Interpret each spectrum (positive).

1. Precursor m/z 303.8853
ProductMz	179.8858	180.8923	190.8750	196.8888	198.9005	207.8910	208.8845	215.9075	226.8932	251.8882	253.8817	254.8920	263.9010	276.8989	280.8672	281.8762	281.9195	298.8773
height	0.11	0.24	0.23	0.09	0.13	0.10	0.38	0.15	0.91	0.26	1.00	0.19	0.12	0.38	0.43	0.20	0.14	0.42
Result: Reads as inorganic or metal-containing ion. Elutes at 10.6 min.

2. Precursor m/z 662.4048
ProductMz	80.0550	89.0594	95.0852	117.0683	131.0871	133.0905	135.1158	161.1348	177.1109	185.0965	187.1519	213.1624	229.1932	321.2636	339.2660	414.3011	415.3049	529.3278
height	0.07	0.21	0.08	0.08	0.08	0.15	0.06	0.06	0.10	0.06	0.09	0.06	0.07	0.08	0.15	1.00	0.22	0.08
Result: Small ions: 131.0871 C10H11+, 89.0594 C4H9O2+. Often a marker: 89.0594 (polyethylene glycol unit); isomers are possible. Elutes at 5.5 min.

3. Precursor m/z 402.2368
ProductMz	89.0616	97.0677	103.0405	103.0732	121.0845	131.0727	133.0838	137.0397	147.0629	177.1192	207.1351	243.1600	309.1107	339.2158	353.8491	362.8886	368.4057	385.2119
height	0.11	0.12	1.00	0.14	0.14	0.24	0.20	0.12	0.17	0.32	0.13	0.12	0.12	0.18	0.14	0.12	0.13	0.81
ion	-	-	C4H7O3+	-	-	-	-	-	-	-	C8H19N2O4+	C13H23O4+	-	-	-	-	-	C20H30N2NaO4+ (loss of NH3)
Result: Best ion formula, uncertain: C20H33N3NaO4+. Elutes at 0.9 min.

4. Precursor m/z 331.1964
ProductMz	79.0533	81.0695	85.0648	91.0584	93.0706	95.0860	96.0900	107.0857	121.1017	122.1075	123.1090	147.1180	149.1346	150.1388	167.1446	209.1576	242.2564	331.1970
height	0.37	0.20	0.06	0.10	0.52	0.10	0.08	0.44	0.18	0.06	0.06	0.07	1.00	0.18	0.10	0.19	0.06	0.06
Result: Small ions: 167.1446 C11H19O+, 147.1180 C11H15+, 121.1017 C9H13+, 107.0857 C8H11+, 95.0860 C7H11+, 93.0706 C7H9+. Elutes at 3.5 min.

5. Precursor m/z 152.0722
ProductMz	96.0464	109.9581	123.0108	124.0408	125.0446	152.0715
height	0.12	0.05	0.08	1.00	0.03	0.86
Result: Mass differences fit C2H4 to 124.0408. Small ions: 124.0408 C6H6NO2+. Elutes at 1.0 min.

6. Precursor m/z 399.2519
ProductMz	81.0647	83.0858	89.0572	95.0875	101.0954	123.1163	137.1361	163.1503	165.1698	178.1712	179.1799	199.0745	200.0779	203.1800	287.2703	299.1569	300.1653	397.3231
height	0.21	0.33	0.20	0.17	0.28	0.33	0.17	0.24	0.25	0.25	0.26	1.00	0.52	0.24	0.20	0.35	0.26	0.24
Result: [M+H]+ of C18H39O7P; best candidate, uncertain: Tri(butoxyethyl)phosphate, CCCCOCCOP(=O)(OCCOCCCC)OCCOCCCC. Elutes at 11.7 min.

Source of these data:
Species: Homo sapiens
Mass spectrometer: maXis
Study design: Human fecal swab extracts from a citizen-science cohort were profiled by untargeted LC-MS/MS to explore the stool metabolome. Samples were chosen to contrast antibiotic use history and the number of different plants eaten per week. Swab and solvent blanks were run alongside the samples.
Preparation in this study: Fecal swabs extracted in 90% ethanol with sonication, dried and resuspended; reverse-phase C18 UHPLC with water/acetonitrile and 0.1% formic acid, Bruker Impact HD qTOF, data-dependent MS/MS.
Material: feces (swab extract)
Extract: 90% ethanol
Title: AMG 500 09202016
MassIVE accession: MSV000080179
